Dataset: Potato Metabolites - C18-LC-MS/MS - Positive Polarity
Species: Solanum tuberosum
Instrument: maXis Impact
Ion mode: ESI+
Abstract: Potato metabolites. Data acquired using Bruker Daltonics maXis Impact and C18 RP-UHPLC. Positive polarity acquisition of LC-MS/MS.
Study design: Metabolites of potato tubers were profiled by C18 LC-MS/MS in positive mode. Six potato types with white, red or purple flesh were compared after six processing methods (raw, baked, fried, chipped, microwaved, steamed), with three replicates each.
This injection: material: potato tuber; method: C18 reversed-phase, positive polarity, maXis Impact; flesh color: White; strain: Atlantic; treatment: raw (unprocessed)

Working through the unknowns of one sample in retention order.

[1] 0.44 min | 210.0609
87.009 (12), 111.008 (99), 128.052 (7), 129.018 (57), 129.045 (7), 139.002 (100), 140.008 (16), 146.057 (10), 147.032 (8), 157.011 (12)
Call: [M+NH4]+ of C6H8O7, probably Citric acid, O=C(O)CC(O)(CC(=O)O)C(=O)O. A better scan would help confirm this. Estimated probability 0.72.
Annotated peaks: m/z 129.018 C5H5O4+; m/z 111.008 C5H3O3+; m/z 87.009 C3H3O3+
Possible structures for C6H8O7 [M+NH4]+ (probability): Citric acid, O=C(O)CC(O)(CC(=O)O)C(=O)O, p=72%; 2-(dioxiran-3-ylmethyl)-2-hydroxybutanedioic acid, O=C(O)CC(O)(CC1OO1)C(=O)O, p=4%; 2-[(3R)-3,5,5-trihydroxy-2-oxooxolan-3-yl]acetic acid, O=C(O)CC1(O)CC(O)(O)OC1=O, p=3%; 2-(1-hydroperoxyethenyl)-2-hydroxybutanedioic acid, C=C(OO)C(O)(CC(=O)O)C(=O)O, p=3%; none of these, p=18%

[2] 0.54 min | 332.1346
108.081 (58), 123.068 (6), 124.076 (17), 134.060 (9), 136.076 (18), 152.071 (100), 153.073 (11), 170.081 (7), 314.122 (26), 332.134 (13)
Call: [M+H]+ of C14H21NO8; a weak lead is Pyridoxine + O-Hex, Cc1ncc(COC2OC(CO)C(O)C(O)C2O)c(CO)c1O or something close to it. Likely class: Pyridines and derivatives. Estimated probability 0.67.
Annotated peaks: m/z 332.134 precursor; m/z 314.122 C14H20NO7+; m/z 170.081 C8H12NO3+; m/z 152.071 C8H10NO2+; m/z 136.076 C8H10NO+; m/z 134.060 C8H8NO+; m/z 124.076 C7H10NO+; m/z 108.081 C7H10N+
Possible structures for C14H21NO8 [M+H]+ (probability): Pyridoxine + O-Hex, Cc1ncc(COC2OC(CO)C(O)C(O)C2O)c(CO)c1O, p=24%; Cc1ncc(COCC2OC(O)C(O)C(O)C2O)c(CO)c1O, p=6%; Cc1ncc(COC2(CO)OC(CO)C(O)C2O)c(CO)c1O, p=4%; none of these, p=66%

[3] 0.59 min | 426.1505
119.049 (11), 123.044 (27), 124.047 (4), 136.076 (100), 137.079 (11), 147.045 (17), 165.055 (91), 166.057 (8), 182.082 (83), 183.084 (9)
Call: Candidate ion formulas, none certain: C18H24N3O9+ 0.30.

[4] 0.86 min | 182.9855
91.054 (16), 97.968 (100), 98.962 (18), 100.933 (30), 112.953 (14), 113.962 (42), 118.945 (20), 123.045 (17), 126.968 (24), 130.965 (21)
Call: Likely inorganic or metal-containing ion. A better scan would help confirm this. Estimated probability 0.78.

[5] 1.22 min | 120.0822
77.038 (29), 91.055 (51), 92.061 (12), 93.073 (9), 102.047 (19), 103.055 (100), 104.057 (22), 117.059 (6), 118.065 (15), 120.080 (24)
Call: Neutral losses: NH3 to 103.055. Fragments with one fitting formula: 118.065 C8H8N+, 103.055 C8H7+, 91.055 C7H7+. Commonly read as 91.055 (benzyl or tropylium), though other structures fit.

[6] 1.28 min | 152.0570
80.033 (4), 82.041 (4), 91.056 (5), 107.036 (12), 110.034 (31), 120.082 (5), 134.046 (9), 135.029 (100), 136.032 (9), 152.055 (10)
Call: The ion is C5H6N5O+. Likely class: Imidazopyrimidines. A better scan would help confirm this. Estimated probability 0.98.
Annotated peaks: m/z 135.029 C5H3N4O+; m/z 134.046 C5H4N5+; m/z 110.034 C4H4N3O+; m/z 107.036 C4H3N4+

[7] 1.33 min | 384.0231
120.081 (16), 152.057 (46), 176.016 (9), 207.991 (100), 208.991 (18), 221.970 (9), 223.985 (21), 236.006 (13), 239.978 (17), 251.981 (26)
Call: Neutral losses: C5H8O4 to 251.981, C6H8O6 to 207.991. Fragments with one fitting formula: 120.081 C8H10N+. Commonly read as 120.081 (phenylalanine immonium), though other structures fit. Candidate ion formulas, none certain: C15H15ClN3O3S2+ 0.09.

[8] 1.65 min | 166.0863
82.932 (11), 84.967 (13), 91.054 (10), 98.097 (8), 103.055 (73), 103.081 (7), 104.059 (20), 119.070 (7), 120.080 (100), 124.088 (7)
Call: [M+H]+ of C9H11NO2, probably Phenylalanine, NC(Cc1ccccc1)C(=O)O. A better scan would help confirm this. Estimated probability 0.73.
Annotated peaks: m/z 120.080 C8H10N+ phenylalanine immonium; m/z 103.055 C8H7+; m/z 91.054 C7H7+ benzyl/tropylium
Possible structures for C9H11NO2 [M+H]+ (probability): Phenylalanine, NC(Cc1ccccc1)C(=O)O, p=73%; 2-amino-2-cyclohepta-2,4,6-trien-1-ylacetic acid, NC(C(=O)O)C1C=CC=CC=C1, p=6%; none of these, p=21%

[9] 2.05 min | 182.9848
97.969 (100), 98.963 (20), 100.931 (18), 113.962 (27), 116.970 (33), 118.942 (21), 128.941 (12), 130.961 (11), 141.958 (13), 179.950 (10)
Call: Likely inorganic or metal-containing ion. Estimated probability 0.80.

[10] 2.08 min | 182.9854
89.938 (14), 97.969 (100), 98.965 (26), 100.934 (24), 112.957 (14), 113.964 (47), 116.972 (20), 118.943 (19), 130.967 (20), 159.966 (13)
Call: Likely inorganic or metal-containing ion. A better scan would help confirm this. Estimated probability 0.78.

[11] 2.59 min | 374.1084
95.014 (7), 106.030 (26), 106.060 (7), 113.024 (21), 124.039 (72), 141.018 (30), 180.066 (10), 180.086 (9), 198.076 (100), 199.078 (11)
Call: Ion C15H20NO10+, likely [M+H]+ of C15H19NO10; structure open. Likely class: Organooxygen compounds. Estimated probability 0.82.
Annotated peaks: m/z 198.076 C9H12NO4+; m/z 180.086 C6H14NO5+; m/z 180.066 C9H10NO3+; m/z 141.018 C6H5O4+; m/z 124.039 C6H6NO2+; m/z 113.024 C5H5O3+; m/z 106.030 C6H4NO+; m/z 95.014 C5H3O2+
Possible structures for C15H19NO10 [M+H]+ (probability): O=C(OCC(O)COC1OC(C(=O)O)C(O)C(O)C1O)c1cccnc1 (in silico), p=11%; O=C(OCC(CO)OC1OC(C(=O)O)C(O)C(O)C1O)c1cccnc1 (in silico), p=5%; none of these, p=84%

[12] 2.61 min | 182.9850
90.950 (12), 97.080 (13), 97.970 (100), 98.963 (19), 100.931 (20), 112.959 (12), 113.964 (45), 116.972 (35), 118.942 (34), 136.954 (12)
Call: Likely inorganic or metal-containing ion. A better scan would help confirm this. Estimated probability 0.78.

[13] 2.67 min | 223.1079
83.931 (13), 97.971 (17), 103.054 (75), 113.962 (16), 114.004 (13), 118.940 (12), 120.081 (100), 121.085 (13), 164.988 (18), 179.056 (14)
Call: Ion C11H15N2O3+, likely [M+H]+ of C11H14N2O3; structure open.

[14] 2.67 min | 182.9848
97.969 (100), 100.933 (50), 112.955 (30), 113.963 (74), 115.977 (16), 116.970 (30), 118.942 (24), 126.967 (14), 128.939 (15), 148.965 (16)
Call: Likely inorganic or metal-containing ion. A better scan would help confirm this. Estimated probability 0.78.

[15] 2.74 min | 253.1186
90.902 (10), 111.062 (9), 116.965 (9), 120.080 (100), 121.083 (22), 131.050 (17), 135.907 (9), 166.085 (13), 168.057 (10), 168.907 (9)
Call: Ion C12H17N2O4+, likely [M+H]+ of C12H16N2O4; structure open. Estimated probability 0.80.
Annotated peaks: m/z 131.050 C9H7O+; m/z 120.080 C8H10N+

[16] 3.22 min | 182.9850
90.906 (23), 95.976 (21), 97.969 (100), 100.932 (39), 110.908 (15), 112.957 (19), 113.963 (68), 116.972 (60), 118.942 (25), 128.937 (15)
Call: Likely inorganic or metal-containing ion. Estimated probability 0.80.

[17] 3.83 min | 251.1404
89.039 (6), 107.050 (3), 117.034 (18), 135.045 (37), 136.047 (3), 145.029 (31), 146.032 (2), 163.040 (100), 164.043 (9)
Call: [M+H]+ of C13H18N2O3, probably Caffeoyl putrescin, NCCCCNC(=O)C=Cc1ccc(O)c(O)c1. Estimated probability 0.88.
Annotated peaks: m/z 163.040 C9H7O3+ caffeoyl acylium; m/z 135.045 C8H7O2+ (piece *C=Cc1ccc(O)c(O)c1); m/z 117.034 C8H5O+; m/z 89.039 C7H5+
Possible structures for C13H18N2O3 [M+H]+ (probability): Caffeoyl putrescin, NCCCCNC(=O)C=Cc1ccc(O)c(O)c1, p=88%; none of these, p=12%

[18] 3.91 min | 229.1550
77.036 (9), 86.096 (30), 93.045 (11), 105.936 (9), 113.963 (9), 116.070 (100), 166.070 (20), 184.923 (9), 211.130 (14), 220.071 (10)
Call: Ion C11H21N2O3+, likely [M+H]+ of C11H20N2O3; structure open. Estimated probability 0.79.
Annotated peaks: m/z 116.070 C5H10NO2+; m/z 93.045 C5H5N2+; m/z 86.096 C5H12N+
Possible structures for C11H20N2O3 [M+H]+ (probability): H-Ile-Pro-OH, CCC(C)C(N)C(=O)N1CCCC1C(=O)O, p=10%; none of these, p=90%

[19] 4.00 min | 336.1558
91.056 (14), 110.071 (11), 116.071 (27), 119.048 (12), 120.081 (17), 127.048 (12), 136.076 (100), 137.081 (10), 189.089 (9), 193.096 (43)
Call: Tentative composition C16H22N3O5+. Estimated probability 0.55.
Annotated peaks: m/z 136.076 C8H10NO+; m/z 120.081 C8H10N+; m/z 119.048 C6H5N3+•; m/z 116.071 C5H10NO2+; m/z 110.071 C5H8N3+; m/z 91.056 C7H7+
Possible structures for C16H21N3O5 [M+H]+ (probability): Gly-Tyr-Pro, NCC(=O)NC(Cc1ccc(O)cc1)C(=O)N1CCCC1C(=O)O, p=21%; Tyr-Gly-Pro, NC(Cc1ccc(O)cc1)C(=O)NCC(=O)N1CCCC1C(=O)O, p=5%; none of these, p=74%

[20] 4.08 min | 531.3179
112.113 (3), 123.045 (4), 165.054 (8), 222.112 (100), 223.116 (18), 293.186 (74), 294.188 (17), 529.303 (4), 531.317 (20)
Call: [M+H]+ of C28H42N4O6, probably Kukoamine A, O=C(CCc1ccc(O)c(O)c1)NCCCNCCCCNCCCNC(=O)CCc1ccc(O)c(O)c1. Likely class: Phenols. Estimated probability 0.80.
Annotated peaks: m/z 531.317 precursor; m/z 293.186 C16H25N2O3+ (piece *CCCCNCCCNC(=O)CCc1ccc(O)c(O)c1); m/z 222.112 C12H16NO3+ (piece *CCCNC(=O)CCc1ccc(O)c(O)c1); m/z 165.054 C9H9O3+ (piece *C(=O)CCc1ccc(O)c(O)c1); m/z 123.045 C7H7O2+ (piece *Cc1ccc(O)c(O)c1)
Possible structures for C28H42N4O6 [M+H]+ (probability): Kukoamine A, O=C(CCc1ccc(O)c(O)c1)NCCCNCCCCNCCCNC(=O)CCc1ccc(O)c(O)c1, p=80%; Kukoamine B, NCCCN(CCCCNCCCNC(=O)CCc1ccc(O)c(O)c1)C(=O)CCc1ccc(O)c(O)c1, p=14%; none of these, p=6%

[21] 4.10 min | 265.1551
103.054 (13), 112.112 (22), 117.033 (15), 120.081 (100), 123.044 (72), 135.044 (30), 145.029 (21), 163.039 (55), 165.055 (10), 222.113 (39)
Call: Ion C14H21N2O3+, likely [M+H]+ of C14H20N2O3; structure open. Estimated probability 0.78.
Annotated peaks: m/z 222.113 C12H16NO3+; m/z 165.055 C9H9O3+; m/z 163.039 C9H7O3+; m/z 145.029 C9H5O2+; m/z 135.044 C8H7O2+; m/z 123.044 C7H7O2+; m/z 120.081 C8H10N+; m/z 117.033 C8H5O+; m/z 112.112 C7H14N+; m/z 103.054 C8H7+
Possible structures for C14H20N2O3 [M+H]+ (probability): N-(5-aminopentyl)-3-(3,4-dihydroxyphenyl)prop-2-enamide, NCCCCCNC(=O)C=Cc1ccc(O)c(O)c1 (in silico), p=15%; none of these, p=85%

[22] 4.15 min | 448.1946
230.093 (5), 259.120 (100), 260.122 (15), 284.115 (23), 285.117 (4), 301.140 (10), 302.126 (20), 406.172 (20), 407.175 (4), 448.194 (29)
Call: Tentatively NC1=NC2NCC(CNc3ccc(C(=O)NC(CCC(=O)O)C(=O)O)cc3)NC2C(=O)N1 (C19H25N7O6, [M+H]+). Likely class: Carboxylic acids and derivatives. Estimated probability 0.59.
Annotated peaks: m/z 448.194 precursor; m/z 406.172 C18H24N5O6+; m/z 302.126 C14H16N5O3+; m/z 259.120 C13H15N4O2+; m/z 230.093 C12H12N3O2+
Possible structures for C19H25N7O6 [M+H]+ (probability): NC1=NC2NCC(CNc3ccc(C(=O)NC(CCC(=O)O)C(=O)O)cc3)NC2C(=O)N1, p=59%; none of these, p=41%

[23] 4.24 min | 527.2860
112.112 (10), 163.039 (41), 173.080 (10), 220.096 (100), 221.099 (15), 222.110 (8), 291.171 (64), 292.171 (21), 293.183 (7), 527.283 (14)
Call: Tentatively O=C(C=Cc1ccc(O)c(O)c1)NCCCNCCCCNCCCNC(=O)C=Cc1ccc(O)c(O)c1 (C28H38N4O6, [M+H]+). Likely class: Cinnamic acids and derivatives. Estimated probability 0.60.
Annotated peaks: m/z 527.283 precursor; m/z 292.171 C20H22NO+; m/z 291.171 C16H23N2O3+; m/z 222.110 C7H16N3O5+; m/z 220.096 C12H14NO3+; m/z 173.080 C8H13O4+; m/z 163.039 C9H7O3+; m/z 112.112 C7H14N+
Possible structures for C28H38N4O6 [M+H]+ (probability): O=C(C=Cc1ccc(O)c(O)c1)NCCCNCCCCNCCCNC(=O)C=Cc1ccc(O)c(O)c1, p=60%; NCCCNCCCCN(CCCNC(=O)C=Cc1ccc(O)c(O)c1)C(=O)C=Cc1ccc(O)c(O)c1, p=4%; NCCCN(CCCCN(CCCN)C(=O)C=Cc1ccc(O)c(O)c1)C(=O)C=Cc1ccc(O)c(O)c1, p=4%; none of these, p=32%

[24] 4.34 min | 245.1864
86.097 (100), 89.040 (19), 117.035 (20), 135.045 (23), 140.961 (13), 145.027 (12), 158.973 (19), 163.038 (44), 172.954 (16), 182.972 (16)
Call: Tentative composition C12H25N2O3+. A better scan would help confirm this. Much of the strong signal is not assigned to this ion.

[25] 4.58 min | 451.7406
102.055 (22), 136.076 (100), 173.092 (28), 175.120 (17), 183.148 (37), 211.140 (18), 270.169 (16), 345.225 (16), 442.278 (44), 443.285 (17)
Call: Fragments with one fitting formula: 102.055 C4H8NO2+.

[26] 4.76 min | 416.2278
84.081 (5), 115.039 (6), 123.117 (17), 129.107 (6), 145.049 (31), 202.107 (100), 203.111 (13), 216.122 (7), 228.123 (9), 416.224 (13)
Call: Ion C20H34NO8+, likely [M+H]+ of C20H33NO8; structure open. Estimated probability 0.79.
Annotated peaks: m/z 416.224 precursor; m/z 228.123 C11H18NO4+; m/z 216.122 C10H18NO4+; m/z 202.107 C9H16NO4+; m/z 145.049 C6H9O4+; m/z 123.117 C9H15+; m/z 115.039 C5H7O3+; m/z 84.081 C5H10N+
Possible structures for C20H33NO8 [M+H]+ (probability): COC(=O)CCC(=O)OC1CC(C)(C)N(CCOC(=O)CCC(=O)O)C(C)(C)C1 (in silico), p=18%; none of these, p=82%

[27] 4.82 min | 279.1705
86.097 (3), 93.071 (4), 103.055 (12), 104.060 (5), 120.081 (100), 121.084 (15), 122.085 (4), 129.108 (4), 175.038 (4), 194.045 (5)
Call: [M+H]+ of C15H22N2O3; a weak lead is 2-[[(2S)-2-amino-3-phenylpropanoyl]amino]hexanoic acid, CCCCC(NC(=O)C(N)Cc1ccccc1)C(=O)O or something close to it. Likely class: Carboxylic acids and derivatives. A better scan would help confirm this. Estimated probability 0.52.
Annotated peaks: m/z 120.081 C8H10N+; m/z 103.055 C8H7+

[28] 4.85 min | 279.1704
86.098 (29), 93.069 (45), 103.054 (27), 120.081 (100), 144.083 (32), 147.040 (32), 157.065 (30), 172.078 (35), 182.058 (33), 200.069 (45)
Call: Tentative composition C15H23N2O3+. Much of the strong signal is not assigned to this ion.

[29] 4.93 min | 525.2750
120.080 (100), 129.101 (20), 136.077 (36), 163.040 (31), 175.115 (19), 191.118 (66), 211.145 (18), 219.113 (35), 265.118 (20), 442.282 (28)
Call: Fragments with one fitting formula: 136.077 C8H10NO+. Commonly read as 136.077 (tyrosine immonium), though other structures fit.

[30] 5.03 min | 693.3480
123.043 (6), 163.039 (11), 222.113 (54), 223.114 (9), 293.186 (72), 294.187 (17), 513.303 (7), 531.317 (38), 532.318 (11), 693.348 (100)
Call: [M+H]+ of C37H48N4O9, probably O=C(C=Cc1ccc(O)c(O)c1)NCCCN(CCCCNCCCNC(=O)CCc1ccc(O)c(O)c1)C(=O)CCc1ccc(O)c(O)c1. Likely class: Phenols. Estimated probability 0.72.
Annotated peaks: m/z 693.348 precursor; m/z 531.317 C28H43N4O6+; m/z 293.186 C16H25N2O3+ (piece *CCCCNCCCNC(=O)CCc1ccc(O)c(O)c1); m/z 222.113 C12H16NO3+; m/z 163.039 C9H7O3+ caffeoyl acylium
Possible structures for C37H48N4O9 [M+H]+ (probability): O=C(C=Cc1ccc(O)c(O)c1)NCCCN(CCCCNCCCNC(=O)CCc1ccc(O)c(O)c1)C(=O)CCc1ccc(O)c(O)c1, p=72%; none of these, p=28%
